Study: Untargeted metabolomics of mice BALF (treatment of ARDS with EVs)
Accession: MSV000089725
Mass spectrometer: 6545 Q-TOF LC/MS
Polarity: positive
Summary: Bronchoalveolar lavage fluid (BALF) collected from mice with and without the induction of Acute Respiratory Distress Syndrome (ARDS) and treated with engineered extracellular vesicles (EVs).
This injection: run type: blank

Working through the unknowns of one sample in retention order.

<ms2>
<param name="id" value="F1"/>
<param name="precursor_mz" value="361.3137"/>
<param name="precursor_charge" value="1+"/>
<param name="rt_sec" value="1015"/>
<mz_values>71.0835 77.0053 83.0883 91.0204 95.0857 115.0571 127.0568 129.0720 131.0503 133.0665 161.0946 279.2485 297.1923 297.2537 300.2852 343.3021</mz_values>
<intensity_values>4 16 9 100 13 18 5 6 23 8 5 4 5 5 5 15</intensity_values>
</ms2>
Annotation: Mass differences fit H2O to 343.3021.

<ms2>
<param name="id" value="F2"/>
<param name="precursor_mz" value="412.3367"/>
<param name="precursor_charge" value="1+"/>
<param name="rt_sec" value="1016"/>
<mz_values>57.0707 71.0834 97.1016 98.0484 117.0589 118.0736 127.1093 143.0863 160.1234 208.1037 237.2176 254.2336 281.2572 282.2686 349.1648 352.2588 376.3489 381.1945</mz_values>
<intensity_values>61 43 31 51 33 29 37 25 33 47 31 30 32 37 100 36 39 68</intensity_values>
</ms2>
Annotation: Unassigned.

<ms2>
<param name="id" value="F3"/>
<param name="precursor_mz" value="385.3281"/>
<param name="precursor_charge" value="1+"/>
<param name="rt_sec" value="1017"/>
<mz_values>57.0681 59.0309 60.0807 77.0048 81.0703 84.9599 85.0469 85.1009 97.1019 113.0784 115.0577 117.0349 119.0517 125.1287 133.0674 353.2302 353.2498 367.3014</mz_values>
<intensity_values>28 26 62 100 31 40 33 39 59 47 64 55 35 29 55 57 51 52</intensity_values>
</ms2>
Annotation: Not annotated.

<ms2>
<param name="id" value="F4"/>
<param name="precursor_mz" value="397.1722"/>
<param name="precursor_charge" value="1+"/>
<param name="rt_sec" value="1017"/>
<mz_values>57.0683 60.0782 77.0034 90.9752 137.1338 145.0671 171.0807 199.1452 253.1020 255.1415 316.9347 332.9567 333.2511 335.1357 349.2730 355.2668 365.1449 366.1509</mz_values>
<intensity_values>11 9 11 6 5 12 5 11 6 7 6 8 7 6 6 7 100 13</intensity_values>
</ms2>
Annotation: Mass differences fit CH4O to 365.1449.

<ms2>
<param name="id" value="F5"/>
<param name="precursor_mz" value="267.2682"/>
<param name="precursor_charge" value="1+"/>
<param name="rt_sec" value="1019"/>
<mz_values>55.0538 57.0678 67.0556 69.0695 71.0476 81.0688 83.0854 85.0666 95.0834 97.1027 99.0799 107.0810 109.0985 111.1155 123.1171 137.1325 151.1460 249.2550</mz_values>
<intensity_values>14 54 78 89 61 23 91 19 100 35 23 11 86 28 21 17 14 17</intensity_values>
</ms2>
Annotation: Tentative composition C18H35O+. This spectrum alone may not be enough to confirm it.

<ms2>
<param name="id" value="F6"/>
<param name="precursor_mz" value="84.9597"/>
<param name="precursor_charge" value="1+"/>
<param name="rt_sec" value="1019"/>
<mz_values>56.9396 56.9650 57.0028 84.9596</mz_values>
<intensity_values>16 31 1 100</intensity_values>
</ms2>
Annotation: Likely inorganic or metal-containing ion.

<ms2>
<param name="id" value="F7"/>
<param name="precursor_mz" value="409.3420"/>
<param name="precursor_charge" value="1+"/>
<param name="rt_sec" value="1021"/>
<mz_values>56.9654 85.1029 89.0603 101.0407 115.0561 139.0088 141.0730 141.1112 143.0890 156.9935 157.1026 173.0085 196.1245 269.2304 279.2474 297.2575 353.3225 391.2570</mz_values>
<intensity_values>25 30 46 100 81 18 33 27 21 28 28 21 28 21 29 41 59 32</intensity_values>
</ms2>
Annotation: Not annotated.

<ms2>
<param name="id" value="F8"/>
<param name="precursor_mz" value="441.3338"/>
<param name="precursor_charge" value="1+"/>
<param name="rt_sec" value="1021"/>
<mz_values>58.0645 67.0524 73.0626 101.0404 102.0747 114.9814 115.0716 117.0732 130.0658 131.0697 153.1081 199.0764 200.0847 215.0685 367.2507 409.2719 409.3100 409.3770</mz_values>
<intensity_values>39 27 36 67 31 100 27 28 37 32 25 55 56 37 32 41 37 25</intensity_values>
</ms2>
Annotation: Not annotated.
